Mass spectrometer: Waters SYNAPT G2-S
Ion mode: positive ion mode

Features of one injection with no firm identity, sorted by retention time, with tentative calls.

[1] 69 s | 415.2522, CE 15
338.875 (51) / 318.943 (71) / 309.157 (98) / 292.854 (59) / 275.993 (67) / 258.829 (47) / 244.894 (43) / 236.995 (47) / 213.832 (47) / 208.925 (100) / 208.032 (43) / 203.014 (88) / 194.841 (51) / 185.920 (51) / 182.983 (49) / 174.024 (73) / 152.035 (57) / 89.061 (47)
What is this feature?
Best ion formula, uncertain: C18H39O10+. Much of the strong signal is not assigned to this ion.

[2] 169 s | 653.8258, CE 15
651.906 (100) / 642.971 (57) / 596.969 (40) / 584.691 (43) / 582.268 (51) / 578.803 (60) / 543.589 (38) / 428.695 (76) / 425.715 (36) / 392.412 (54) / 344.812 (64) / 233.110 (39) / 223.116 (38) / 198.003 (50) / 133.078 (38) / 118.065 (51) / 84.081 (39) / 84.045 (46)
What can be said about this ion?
Unknown. The spectrum may be mixed.

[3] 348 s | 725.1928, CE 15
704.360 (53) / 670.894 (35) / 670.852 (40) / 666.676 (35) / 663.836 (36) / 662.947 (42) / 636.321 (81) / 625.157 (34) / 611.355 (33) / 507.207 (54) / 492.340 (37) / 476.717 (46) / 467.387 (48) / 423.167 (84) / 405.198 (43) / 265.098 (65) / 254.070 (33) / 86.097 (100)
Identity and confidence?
No annotation. The spectrum may be mixed.

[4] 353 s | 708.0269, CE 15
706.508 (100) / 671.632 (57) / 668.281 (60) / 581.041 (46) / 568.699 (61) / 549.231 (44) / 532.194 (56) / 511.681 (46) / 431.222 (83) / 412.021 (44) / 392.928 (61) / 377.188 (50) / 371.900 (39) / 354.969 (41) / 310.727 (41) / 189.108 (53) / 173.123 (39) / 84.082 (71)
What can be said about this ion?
Unassigned. The spectrum may be mixed.

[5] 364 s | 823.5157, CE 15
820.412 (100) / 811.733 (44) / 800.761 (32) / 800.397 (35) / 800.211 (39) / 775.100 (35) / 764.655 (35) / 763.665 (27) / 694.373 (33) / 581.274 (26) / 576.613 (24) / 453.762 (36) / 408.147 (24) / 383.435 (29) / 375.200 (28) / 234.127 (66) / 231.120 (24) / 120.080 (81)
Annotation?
Not annotated. The spectrum may be mixed.

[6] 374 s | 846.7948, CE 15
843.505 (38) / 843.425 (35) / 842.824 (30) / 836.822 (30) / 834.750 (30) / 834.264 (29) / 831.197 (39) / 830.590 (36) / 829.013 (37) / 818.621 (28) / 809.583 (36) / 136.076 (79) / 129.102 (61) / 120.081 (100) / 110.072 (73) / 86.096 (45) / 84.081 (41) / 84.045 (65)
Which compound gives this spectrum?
Not annotated. The spectrum may be mixed.

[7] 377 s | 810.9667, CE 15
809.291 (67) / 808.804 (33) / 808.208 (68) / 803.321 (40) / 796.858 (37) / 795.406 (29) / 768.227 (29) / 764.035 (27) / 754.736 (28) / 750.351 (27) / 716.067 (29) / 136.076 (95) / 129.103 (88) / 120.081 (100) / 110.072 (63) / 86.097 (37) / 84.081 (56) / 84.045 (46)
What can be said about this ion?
Unknown. The spectrum may be mixed.

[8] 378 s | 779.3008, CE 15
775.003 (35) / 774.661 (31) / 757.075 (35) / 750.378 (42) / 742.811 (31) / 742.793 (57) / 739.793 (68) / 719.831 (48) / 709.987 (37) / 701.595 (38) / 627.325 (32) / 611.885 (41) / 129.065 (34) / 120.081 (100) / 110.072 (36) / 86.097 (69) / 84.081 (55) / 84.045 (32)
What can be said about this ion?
Unknown. The spectrum may be mixed.
